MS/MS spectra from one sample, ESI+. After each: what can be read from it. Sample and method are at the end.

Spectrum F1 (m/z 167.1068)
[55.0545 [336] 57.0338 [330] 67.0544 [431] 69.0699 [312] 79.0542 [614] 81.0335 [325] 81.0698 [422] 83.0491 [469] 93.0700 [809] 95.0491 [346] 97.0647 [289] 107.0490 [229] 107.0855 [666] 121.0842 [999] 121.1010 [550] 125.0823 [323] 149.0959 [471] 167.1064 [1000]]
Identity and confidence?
Precursor loses H2O to 149.0959, CH2O2 to 121.1010, C2H4O2 to 107.0855. Small ions: 149.0959 C10H13O+, 121.1010 C9H13+, 107.0855 C8H11+, 107.0490 C7H7O+, 97.0647 C6H9O+, 95.0491 C6H7O+, 93.0700 C7H9+, 83.0491 C5H7O+, 81.0698 C6H9+, 81.0335 C5H5O+, 79.0542 C6H7+, 69.0699 C5H9+, 67.0544 C5H7+, 57.0338 C3H5O+, 55.0545 C4H7+. RT = 1.2 min

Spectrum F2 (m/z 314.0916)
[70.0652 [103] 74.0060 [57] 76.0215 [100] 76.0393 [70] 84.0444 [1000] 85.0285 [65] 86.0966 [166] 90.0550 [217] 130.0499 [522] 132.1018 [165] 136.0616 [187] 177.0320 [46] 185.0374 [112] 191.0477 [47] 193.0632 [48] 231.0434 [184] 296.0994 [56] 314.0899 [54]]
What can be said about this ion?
Candidate ion formulas, none certain: C11H16N5O4S+ (score 0.89, explains 97%). Top candidate: [M+H]+ of C11H15N5O4S. Assuming C11H16N5O4S+: assigned ions: 231.0434 C8H11N2O4S+, 193.0632 C6H13N2O3S+, 191.0477 C6H11N2O3S+, 185.0374 C7H9N2O2S+, 177.0320 C5H9N2O3S+, 136.0616 C5H6N5+, 130.0499 C5H8NO3+, 90.0550 C3H8NO2+, 86.0966 C5H12N+, 85.0285 C4H5O2+, 84.0444 C4H6NO+, 76.0393 C2H6NO2+, 76.0215 C2H6NS+, 74.0060 C2H4NS+, 70.0652 C4H8N+. RT = 1.2 min

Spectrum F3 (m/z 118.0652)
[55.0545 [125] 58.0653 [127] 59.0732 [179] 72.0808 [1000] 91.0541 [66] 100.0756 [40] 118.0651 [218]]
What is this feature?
Ion formula C8H8N+; adduct and structure open. RT = 1.5 min

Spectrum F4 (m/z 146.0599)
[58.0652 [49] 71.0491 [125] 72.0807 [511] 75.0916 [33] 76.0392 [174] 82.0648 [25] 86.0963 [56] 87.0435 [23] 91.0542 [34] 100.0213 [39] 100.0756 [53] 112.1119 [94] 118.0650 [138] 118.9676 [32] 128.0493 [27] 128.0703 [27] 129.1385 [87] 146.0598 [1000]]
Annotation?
Best ion formula, uncertain: C9H8NO+. May be an in-source fragment. RT = 1.5 min

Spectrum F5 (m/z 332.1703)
[57.0338 [45] [C3H5O+] 58.0654 [47] [C3H8N+] 60.0809 [73] [C3H10N+] 79.0540 [94] [C6H7+] 83.0492 [59] [C5H7O+] 84.0444 [135] [C4H6NO+] 85.0283 [828] [C4H5O2+] 107.0489 [117] [C7H7O+] 111.0437 [178] [C6H7O2+] 125.0598 [96] [C7H9O2+] 130.0498 [123] [C5H8NO3+] 135.0441 [135] [C8H7O2+] 153.0545 [99] [C8H9O3+] 171.0646 [194] [C8H11O4+] 172.1632 [44] 213.0756 [77] [C10H13O5+] 255.0853 [89] [C12H15O6+ (C3H11NO lost)] 332.1700 [1000] [C15H26NO7+ (precursor)]]
Which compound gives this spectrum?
Likely the lipid CAR 8:2;O3 (C15H25NO7, [M+H]+). Confidence 0.81. RT = 1.5 min

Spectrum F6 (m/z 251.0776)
[67.0180 [28] 67.0543 [21] 81.0699 [25] 97.0285 [21] 136.0617 [425] 137.0458 [1000] [C5H5N4O+] 137.0660 [320]]
Annotation?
Likely formula C10H10N4O4 ([M+H]+, ion C10H11N4O4+). Confidence 0.89. RT = 1.5 min.
Structure candidates, most likely first: O=c1[nH]cnc2c1ncn2C1OC(CO)=CC1O as [M+H]+: 0.10; O=c1[nH]cnc2c1ncn2C1C=C(O)C(CO)O1 as [M+H]+ (in silico): 0.05; Inosine, O=c1nc[nH]c2c1ncn2C1OC(CO)C(O)C1O as [M+H-H2O]+: 0.03; not listed: 0.82

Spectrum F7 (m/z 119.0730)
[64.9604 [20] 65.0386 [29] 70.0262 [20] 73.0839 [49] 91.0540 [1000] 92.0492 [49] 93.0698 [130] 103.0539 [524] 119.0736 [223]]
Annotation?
Small ions: 103.0539 C8H7+, 91.0540 C7H7+. Possible markers: 91.0540 (benzyl or tropylium). RT = 1.8 min

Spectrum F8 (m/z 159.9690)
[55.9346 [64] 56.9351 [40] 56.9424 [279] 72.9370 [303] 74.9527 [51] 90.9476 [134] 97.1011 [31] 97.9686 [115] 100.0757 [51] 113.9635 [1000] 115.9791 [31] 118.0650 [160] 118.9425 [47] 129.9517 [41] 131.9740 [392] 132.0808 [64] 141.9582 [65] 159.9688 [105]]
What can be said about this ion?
Likely inorganic or metal-containing ion. Confidence 0.80. RT = 1.9 min

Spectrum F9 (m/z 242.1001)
[68.9768 [30] 72.0805 [41] [C4H10N+] 81.0697 [45] [C6H9+] 95.0853 [41] [C7H11+] 96.9197 [30] 107.0858 [37] [C8H11+] 112.0367 [80] [C3H7NNaO2+] 153.0526 [63] [C6H10NaO3+ (C3H7NO2 lost)] 214.2162 [103] 224.0896 [76] [C9H15NNaO4+ (H2O lost)] 242.0995 [1000] [C9H17NNaO5+ (precursor)]]
Which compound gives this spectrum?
Ion formula C9H17NNaO5+; adduct and structure open. Likely class: Organooxygen compounds. Confidence 1.00. RT = 1.9 min

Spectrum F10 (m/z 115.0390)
[55.0180 [967] [C3H3O+ (C2H4O2 lost)] 55.0545 [47] 55.9346 [336] 57.0336 [25] 59.0492 [36] 67.0291 [98] 69.0333 [43] [C4H5O+ (CH2O2 lost)] 69.0698 [478] 70.0650 [26] 73.0283 [31] 73.0395 [42] 73.0647 [103] 80.0573 [24] 87.0439 [1000] [C4H7O2+ (CO lost)] 97.0282 [27] 97.0646 [86] 97.0838 [22] 115.0387 [388] [C5H7O3+ (precursor)]]
Which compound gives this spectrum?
Likely formula C5H6O3 ([M+H]+, ion C5H7O3+). Confidence 0.78. RT = 2.1 min.
Structure candidates for C5H6O3 [M+H]+, most likely first: CC1=C(O)C(=O)CO1: 0.06; 1,4-dioxepin-6-one, O=C1COC=COC1: 0.04; methyl 2-oxobut-3-enoate, C=CC(=O)C(=O)OC: 0.03; not listed: 0.87

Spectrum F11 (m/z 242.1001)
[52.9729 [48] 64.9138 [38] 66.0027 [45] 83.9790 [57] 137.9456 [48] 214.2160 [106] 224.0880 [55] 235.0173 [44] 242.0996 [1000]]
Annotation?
Ion formula C9H17NNaO5+; adduct and structure open. This ion alone may not settle the call. RT = 2.3 min

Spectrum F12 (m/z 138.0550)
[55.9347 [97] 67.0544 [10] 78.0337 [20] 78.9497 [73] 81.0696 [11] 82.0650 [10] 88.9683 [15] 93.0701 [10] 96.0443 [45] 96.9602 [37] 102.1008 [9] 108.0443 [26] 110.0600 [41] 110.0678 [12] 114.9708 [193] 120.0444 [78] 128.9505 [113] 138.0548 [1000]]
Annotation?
Ion formula C7H8NO2+; adduct and structure open. RT = 3.0 min

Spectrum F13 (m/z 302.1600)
[60.0809 [48] [C3H10N+] 62.0601 [59] [C2H8NO+] 67.0543 [25] 70.0652 [27] 71.0493 [36] 81.0697 [136] [C6H9+] 84.0807 [90] [C5H10N+] 85.0283 [365] [C4H5O2+] 86.0964 [21] 95.0492 [29] 95.0853 [27] 102.0912 [1000] [C5H12NO+] 113.0596 [62] [C6H9O2+] 123.1166 [239] [C9H15+] 128.1070 [29] 197.0809 [115] [C10H13O4+] 243.0872 [27] 302.1597 [393] [C14H24NO6+ (precursor)]]
Identity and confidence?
Tentatively the lipid CAR 7:2;O2 (C14H23NO6, [M+H]+). Confidence 0.58. RT = 3.0 min

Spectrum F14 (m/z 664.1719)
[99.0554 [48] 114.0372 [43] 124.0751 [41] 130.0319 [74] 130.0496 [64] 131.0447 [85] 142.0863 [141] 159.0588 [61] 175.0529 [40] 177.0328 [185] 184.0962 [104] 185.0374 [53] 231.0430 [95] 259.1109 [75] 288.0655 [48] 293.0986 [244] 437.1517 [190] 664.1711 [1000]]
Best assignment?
Small ions: 142.0863 C7H12NO2+, 130.0496 C5H8NO3+, 124.0751 C7H10NO+, 99.0554 C4H7N2O+. RT = 3.0 min

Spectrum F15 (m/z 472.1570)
[70.0651 [135] [C4H8N+] 86.0962 [70] [C5H12N+] 120.0440 [117] [C7H6NO+] 178.0718 [1000] [C7H8N5O+] 220.8076 [61] 275.9308 [67] 313.0905 [60] 392.8761 [65] 472.1593 [405] [C20H22N7O7+ (precursor)]]
Identity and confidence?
Likely formula C20H21N7O7 ([M+H]+, ion C20H22N7O7+). Likely class: Carboxylic acids and derivatives. Confidence 0.71. RT = 3.0 min.
Structure candidates for C20H21N7O7 [M+H]+, most likely first: 10-Formyldihydrofolate, Nc1nc2c(c(=O)[nH]1)N=C(CN(C=O)c1ccc(C(=O)NC(CCC(=O)O)C(=O)O)cc1)CN2: 0.46; not listed: 0.54

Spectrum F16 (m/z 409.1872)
[70.0651 [224] [C4H8N+] 83.0490 [329] [C5H7O+] 84.0445 [107] [C4H6NO+] 84.0522 [165] 116.0165 [118] 118.0652 [106] [C8H8N+] 144.0804 [75] [C10H10N+] 146.0598 [514] [C9H8NO+] 157.1965 [50] 159.0670 [60] [C8H7N4+] 162.0211 [77] 164.0765 [51] 188.0702 [1000] [C11H10NO2+] 205.0971 [926] [C11H13N2O2+] 253.9360 [50] 279.0995 [61] 280.1041 [110] 367.6933 [53]]
What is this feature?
Best ion formula, uncertain: C22H25N4O4+. Confidence 0.88. RT = 3.1 min

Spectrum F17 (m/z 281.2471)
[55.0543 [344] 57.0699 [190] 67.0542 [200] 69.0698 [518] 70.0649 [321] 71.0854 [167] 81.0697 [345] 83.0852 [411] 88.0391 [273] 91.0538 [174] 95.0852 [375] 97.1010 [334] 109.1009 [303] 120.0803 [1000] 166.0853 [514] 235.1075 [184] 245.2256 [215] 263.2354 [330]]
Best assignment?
Precursor loses H2O to 263.2354, 2 H2O to 245.2256. Small ions: 109.1009 C8H13+, 97.1010 C7H13+, 95.0852 C7H11+, 83.0852 C6H11+, 81.0697 C6H9+, 71.0854 C5H11+, 70.0649 C4H8N+, 69.0698 C5H9+, 67.0542 C5H7+, 57.0699 C4H9+, 55.0543 C4H7+. Possible markers: 70.0649 (proline immonium). RT = 3.1 min

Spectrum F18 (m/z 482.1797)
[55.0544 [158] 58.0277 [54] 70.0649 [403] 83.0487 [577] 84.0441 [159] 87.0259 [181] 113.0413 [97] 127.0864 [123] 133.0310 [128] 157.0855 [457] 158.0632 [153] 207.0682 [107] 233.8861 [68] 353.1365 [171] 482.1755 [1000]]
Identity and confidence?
Precursor loses C5H7NO3 to 353.1365. Small ions: 157.0855 C8H13O3+, 127.0864 C6H11N2O+, 84.0441 C4H6NO+, 83.0487 C5H7O+, 70.0649 C4H8N+, 55.0544 C4H7+. Possible markers: 84.0441 (glutamate or glutamine fragment), 70.0649 (proline immonium). Candidate ion formulas, none certain: C18H32N3O10S+ (score 0.12, explains 92%). RT = 3.2 min

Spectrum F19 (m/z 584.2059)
[71.0603 [52] [C3H7N2+] 84.0444 [58] [C4H6NO+] 102.0371 [43] [C4H8NS+] 118.0320 [221] [C4H8NOS+] 120.0472 [51] [C4H10NOS+] 130.0319 [57] [C5H8NOS+] 130.0500 [52] [C5H8NO3+] 131.0450 [81] [C4H7N2O3+] 147.0583 [446] [C5H11N2OS+] 149.0739 [220] [C5H13N2OS+] 177.0324 [200] 181.0460 [61] 185.0376 [100] 231.0428 [250] 288.0647 [52] 325.0996 [199] 454.1400 [196] [C15H28N5O7S2+] 584.2050 [1000] [C21H38N5O10S2+ (precursor)]]
Best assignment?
Likely formula C21H37N5O10S2 ([M+H]+, ion C21H38N5O10S2+). Likely class: Carboxylic acids and derivatives. Confidence 0.89. RT = 3.2 min.
Structure candidates for C21H37N5O10S2 [M+H]+, most likely first: CC(C)(CO)C(O)C(=O)NCCC(=O)NCCSSCC(NC(=O)CCC(N)C(=O)O)C(=O)NCC(=O)O (in silico): 0.20; not listed: 0.80

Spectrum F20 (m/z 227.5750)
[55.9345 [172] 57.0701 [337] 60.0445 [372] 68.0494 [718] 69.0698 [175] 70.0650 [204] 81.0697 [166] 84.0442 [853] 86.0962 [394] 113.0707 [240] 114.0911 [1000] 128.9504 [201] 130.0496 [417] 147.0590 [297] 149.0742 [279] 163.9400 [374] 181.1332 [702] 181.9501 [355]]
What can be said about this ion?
Unassigned. RT = 3.2 min

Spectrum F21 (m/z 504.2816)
[51.0191 [42] 70.0649 [923] [C4H8N+] 98.0597 [241] [C5H8NO+] 116.0701 [74] [C5H10NO2+] 126.0546 [234] [C6H8NO2+] 166.1539 [62] 167.1168 [93] [C9H15N2O+] 171.8012 [63] 195.1118 [65] [C10H15N2O2+] 208.2021 [64] 213.1227 [495] [C10H17N2O3+] 310.1758 [190] [C15H24N3O4+] 431.1365 [61] 504.2810 [1000] [C25H38N5O6+ (precursor)]]
What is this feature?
[M+H]+ of C25H37N5O6; probably O=C(O)C1CCCN1C(=O)C1CCCN1C(=O)C1CCCN1C(=O)C1CCCN1C(=O)C1CCCN1 or a near isomer. Confidence 0.78. RT = 3.3 min.
Structure candidates for C25H37N5O6 [M+H]+, most likely first: O=C(O)C1CCCN1C(=O)C1CCCN1C(=O)C1CCCN1C(=O)C1CCCN1C(=O)C1CCCN1: 0.78; not listed: 0.22

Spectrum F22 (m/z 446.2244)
[70.0650 [321] [C4H8N+] 72.0806 [135] [C4H10N+] 84.0442 [416] [C4H6NO+] 84.0807 [115] [C5H10N+] 86.0962 [332] [C5H12N+] 87.0550 [342] [C3H7N2O+] 102.0547 [1000] [C4H8NO2+] 115.0499 [575] [C4H7N2O2+] 120.0795 [90] [C8H10N+] 130.0499 [82] [C5H8NO3+] 132.1016 [197] [C6H14NO2+] 155.0819 [91] [C7H11N2O2+] 187.0715 [82] [C7H11N2O4+] 203.1393 [150] [C9H19N2O3+] 244.0913 [284] [C9H14N3O5+] 315.1295 [388] [C12H19N4O6+] 428.2109 [135] 446.2235 [954] [C18H32N5O8+ (precursor)]]
Annotation?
Tentatively CC(C)CC(NC(=O)C(C)NC(=O)C(CCC(=O)O)NC(=O)CNC(=O)CN)C(=O)O or a related isomer (C18H31N5O8, [M+H]+). Likely class: Carboxylic acids and derivatives. Confidence 0.51. RT = 3.4 min.
Structure candidates for C18H31N5O8 [M+H]+, most likely first: CC(C)CC(NC(=O)C(C)NC(=O)C(CCC(=O)O)NC(=O)CNC(=O)CN)C(=O)O: 0.18; not listed: 0.82

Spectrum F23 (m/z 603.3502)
[70.0650 [1000] [C4H8N+] 72.0807 [140] [C4H10N+] 84.0807 [50] [C5H10N+] 98.0598 [259] [C5H8NO+] 116.0701 [160] [C5H10NO2+] 126.0545 [232] [C6H8NO2+] 163.8850 [41] 167.1171 [79] [C9H15N2O+] 169.1329 [75] [C9H17N2O+] 183.8549 [41] 195.1122 [138] [C10H15N2O2+] 213.1225 [421] [C10H17N2O3+] 220.9686 [41] 227.1004 [47] 310.1746 [261] [C15H24N3O4+] 407.2282 [105] [C20H31N4O5+] 504.2855 [58] 603.3519 [999] [C30H47N6O7+ (precursor)]]
What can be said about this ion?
[M+H]+ of C30H46N6O7; probably CC(C)C(N)C(=O)N1CCCC1C(=O)N1CCCC1C(=O)N1CCCC1C(=O)N1CCCC1C(=O)N1CCCC1C(=O)O or a near isomer. Likely class: Polypeptides. Confidence 0.76. RT = 3.5 min.
Structure candidates for C30H46N6O7 [M+H]+, most likely first: CC(C)C(N)C(=O)N1CCCC1C(=O)N1CCCC1C(=O)N1CCCC1C(=O)N1CCCC1C(=O)N1CCCC1C(=O)O: 0.76; not listed: 0.24

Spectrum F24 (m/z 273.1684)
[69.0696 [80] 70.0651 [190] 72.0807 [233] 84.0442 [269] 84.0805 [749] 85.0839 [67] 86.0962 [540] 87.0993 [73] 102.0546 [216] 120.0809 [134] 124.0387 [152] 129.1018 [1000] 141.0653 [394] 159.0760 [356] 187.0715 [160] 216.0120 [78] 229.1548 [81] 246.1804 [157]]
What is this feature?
Small ions: 129.1018 C6H13N2O+, 120.0809 C8H10N+, 86.0962 C5H12N+, 84.0805 C5H10N+, 84.0442 C4H6NO+, 72.0807 C4H10N+, 70.0651 C4H8N+, 69.0696 C5H9+. Possible markers: 84.0805 (lysine or pipecolate immonium), 84.0442 (glutamate or glutamine fragment), 70.0651 (proline immonium). RT = 3.5 min

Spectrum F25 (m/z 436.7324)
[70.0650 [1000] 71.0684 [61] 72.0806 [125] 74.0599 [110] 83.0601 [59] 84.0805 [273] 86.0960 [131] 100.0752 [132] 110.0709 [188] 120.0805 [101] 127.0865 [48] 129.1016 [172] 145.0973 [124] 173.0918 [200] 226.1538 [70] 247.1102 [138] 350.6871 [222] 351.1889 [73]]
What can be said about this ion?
Small ions: 173.0918 C7H13N2O3+, 145.0973 C6H13N2O2+, 129.1016 C6H13N2O+, 120.0805 C8H10N+, 110.0709 C5H8N3+, 100.0752 C5H10NO+, 86.0960 C5H12N+, 84.0805 C5H10N+, 83.0601 C4H7N2+, 74.0599 C3H8NO+, 72.0806 C4H10N+, 70.0650 C4H8N+. Possible markers: 110.0709 (histidine immonium), 84.0805 (lysine or pipecolate immonium), 70.0650 (proline immonium). RT = 3.6 min

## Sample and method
Sample origin: Mus musculus
MS platform: Q Exactive
Dataset: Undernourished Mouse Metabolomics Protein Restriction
